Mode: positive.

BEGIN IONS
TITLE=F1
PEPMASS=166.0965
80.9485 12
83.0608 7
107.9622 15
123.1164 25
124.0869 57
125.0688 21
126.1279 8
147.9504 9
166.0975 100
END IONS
Tentative composition C8H12N3O+. This scan alone may not settle the call. Elutes at 847 s.

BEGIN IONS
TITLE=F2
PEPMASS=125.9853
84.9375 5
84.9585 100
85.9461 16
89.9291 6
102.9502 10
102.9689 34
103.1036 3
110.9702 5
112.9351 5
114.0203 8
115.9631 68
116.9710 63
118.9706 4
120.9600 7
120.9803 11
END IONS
Likely inorganic or metal-containing ion. Elutes at 886 s.

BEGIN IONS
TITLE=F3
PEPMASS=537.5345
281.2961 12 C18H37N2+
282.2429 3
282.2794 100 C18H36NO+
283.2837 21
299.3069 14 C18H39N2O+
300.3109 4
537.5310 66 C34H69N2O2+ precursor
END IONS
[M+H]+ of C34H68N2O2; a weak lead is N-[2-(hexadecanoylamino)ethyl]hexadecanamide, CCCCCCCCCCCCCCCC(=O)NCCNC(=O)CCCCCCCCCCCCCCC or something close to it. Likely class: Fatty Acyls. Elutes at 864 s.
Ranked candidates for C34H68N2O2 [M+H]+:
  N-[2-(hexadecanoylamino)ethyl]hexadecanamide, CCCCCCCCCCCCCCCC(=O)NCCNC(=O)CCCCCCCCCCCCCCC, p=0.65
  none of these, p=0.35

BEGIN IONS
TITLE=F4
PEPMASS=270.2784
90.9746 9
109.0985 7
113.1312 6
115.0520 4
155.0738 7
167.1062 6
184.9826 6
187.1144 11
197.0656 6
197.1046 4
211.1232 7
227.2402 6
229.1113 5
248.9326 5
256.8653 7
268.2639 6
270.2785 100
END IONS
Tentative composition C17H36NO+. This scan alone may not settle the call. Elutes at 843 s.

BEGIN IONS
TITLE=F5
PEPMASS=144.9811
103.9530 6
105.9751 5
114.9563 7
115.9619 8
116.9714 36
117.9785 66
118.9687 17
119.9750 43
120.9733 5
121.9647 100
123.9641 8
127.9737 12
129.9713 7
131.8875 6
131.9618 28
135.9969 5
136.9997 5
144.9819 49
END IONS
Likely inorganic or metal-containing ion. Elutes at 883 s.

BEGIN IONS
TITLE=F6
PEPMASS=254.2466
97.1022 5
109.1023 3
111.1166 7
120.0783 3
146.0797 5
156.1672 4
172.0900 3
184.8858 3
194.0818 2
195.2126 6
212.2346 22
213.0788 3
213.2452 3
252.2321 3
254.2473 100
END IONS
The ion is C16H32NO+. This scan alone may not settle the call. Elutes at 880 s.

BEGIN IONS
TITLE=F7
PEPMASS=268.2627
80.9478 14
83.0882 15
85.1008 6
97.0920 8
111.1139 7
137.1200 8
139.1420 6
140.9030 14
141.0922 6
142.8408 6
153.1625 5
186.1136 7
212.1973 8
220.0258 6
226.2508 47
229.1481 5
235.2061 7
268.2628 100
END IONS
The ion is C17H34NO+. Elutes at 872 s.

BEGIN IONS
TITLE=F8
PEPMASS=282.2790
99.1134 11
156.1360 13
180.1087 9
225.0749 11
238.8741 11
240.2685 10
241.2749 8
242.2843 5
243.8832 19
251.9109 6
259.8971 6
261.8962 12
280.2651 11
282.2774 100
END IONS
C18H36NO+; most likely C18H35NO as [M+H]+. No structure assigned. Elutes at 857 s.

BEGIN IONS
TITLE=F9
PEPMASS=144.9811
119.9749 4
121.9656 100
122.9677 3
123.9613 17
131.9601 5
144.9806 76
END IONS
Likely inorganic or metal-containing ion. Elutes at 856 s.

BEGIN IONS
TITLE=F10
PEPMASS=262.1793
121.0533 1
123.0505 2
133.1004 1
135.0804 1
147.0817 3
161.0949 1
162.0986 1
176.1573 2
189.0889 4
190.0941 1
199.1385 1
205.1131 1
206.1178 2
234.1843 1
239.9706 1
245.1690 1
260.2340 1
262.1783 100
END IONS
C16H24NO2+; most likely C16H23NO2 as [M+H]+. No structure assigned. Elutes at 871 s.

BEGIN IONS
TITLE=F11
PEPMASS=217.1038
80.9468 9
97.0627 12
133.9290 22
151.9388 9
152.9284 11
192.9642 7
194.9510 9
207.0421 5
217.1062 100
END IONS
Likely inorganic or metal-containing ion. This scan alone may not settle the call. Elutes at 854 s.

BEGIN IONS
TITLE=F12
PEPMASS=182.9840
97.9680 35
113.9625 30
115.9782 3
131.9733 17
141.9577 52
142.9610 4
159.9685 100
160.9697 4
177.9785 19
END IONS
Likely inorganic or metal-containing ion. Elutes at 889 s.

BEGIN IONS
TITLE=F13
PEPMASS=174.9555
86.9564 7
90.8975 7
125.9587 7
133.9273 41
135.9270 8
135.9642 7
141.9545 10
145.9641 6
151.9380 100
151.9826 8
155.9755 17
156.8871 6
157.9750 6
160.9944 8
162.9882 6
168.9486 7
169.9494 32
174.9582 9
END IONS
Likely inorganic or metal-containing ion. This scan alone may not settle the call. Elutes at 885 s.

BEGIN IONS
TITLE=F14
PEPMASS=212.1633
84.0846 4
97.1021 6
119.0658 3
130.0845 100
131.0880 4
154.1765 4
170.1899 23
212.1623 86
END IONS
The ion is C12H22NO2+. This scan alone may not settle the call. Elutes at 878 s.

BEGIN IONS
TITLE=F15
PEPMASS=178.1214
91.0533 5 C7H7+ (C4H9NO lost)
92.0487 2 C6H6N+ (C5H10O lost)
119.0493 14 C8H7O+ (C3H9N lost)
120.0261 1
135.1031 2 C9H13N+•
137.0643 1
169.0444 2
178.1205 100 C11H16NO+ precursor
END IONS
C11H16NO+; most likely C11H15NO as [M+H]+. No structure assigned. Elutes at 879 s.

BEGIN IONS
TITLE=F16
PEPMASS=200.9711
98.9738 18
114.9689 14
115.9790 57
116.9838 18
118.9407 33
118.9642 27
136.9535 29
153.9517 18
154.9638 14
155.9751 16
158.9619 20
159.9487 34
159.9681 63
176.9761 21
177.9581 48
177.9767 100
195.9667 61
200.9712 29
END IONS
Likely inorganic or metal-containing ion. Elutes at 888 s.

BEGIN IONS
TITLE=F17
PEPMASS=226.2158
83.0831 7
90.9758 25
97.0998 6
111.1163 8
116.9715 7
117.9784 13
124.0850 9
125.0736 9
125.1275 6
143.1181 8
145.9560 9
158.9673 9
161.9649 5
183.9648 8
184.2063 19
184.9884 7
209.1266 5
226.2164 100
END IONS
Tentative composition C14H28NO+. This scan alone may not settle the call. Elutes at 880 s.

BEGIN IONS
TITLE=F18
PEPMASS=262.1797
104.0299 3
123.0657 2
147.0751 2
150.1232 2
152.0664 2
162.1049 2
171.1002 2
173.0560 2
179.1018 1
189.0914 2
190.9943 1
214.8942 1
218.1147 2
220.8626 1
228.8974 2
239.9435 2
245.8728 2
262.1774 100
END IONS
Tentative composition C16H24NO2+. Elutes at 837 s.

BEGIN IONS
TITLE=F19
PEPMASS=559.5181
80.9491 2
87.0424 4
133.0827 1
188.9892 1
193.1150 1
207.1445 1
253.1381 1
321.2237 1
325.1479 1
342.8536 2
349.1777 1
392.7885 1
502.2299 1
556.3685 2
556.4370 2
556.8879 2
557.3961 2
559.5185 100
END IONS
The ion is C34H68N2NaO2+. This ion alone may not settle the call. Elutes at 863 s.

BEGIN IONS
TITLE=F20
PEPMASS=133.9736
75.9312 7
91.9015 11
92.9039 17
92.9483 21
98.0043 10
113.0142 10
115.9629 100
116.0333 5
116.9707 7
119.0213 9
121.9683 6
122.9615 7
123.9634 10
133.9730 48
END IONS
Likely inorganic or metal-containing ion. Elutes at 884 s.

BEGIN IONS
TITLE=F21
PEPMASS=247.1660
80.9463 5
124.0861 100 C6H10N3+
125.0883 21
137.9869 5
142.1125 6
148.0799 5
149.0905 4
158.0714 6 C9H8N3+ (C3H11N3 lost)
165.1059 6
178.1185 8
199.9633 5
206.1441 17
228.1921 6
229.1451 4
247.1660 51 C12H19N6+ precursor
END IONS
The ion is C12H19N6+. This scan alone may not settle the call. Elutes at 860 s.

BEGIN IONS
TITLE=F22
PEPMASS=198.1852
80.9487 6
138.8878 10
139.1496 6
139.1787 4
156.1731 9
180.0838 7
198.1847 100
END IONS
Tentative composition C12H24NO+. Elutes at 860 s.

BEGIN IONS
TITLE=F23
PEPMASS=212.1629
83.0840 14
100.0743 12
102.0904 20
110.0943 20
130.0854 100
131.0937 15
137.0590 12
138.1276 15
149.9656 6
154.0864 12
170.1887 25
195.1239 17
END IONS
Tentative formulas, best first: C12H22NO2+ (71% of fragment height). Elutes at 847 s.

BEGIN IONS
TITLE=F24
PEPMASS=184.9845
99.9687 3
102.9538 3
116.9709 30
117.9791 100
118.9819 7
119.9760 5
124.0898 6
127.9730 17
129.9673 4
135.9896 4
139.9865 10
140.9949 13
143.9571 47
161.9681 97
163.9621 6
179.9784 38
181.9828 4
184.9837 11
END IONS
Likely inorganic or metal-containing ion. Elutes at 884 s.

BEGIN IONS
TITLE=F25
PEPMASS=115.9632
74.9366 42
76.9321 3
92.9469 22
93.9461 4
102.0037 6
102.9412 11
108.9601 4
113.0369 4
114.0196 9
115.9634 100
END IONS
Likely inorganic or metal-containing ion. Elutes at 886 s.

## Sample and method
Mass spectrometer: maXis
Run details: run type: pooled QC
Dataset: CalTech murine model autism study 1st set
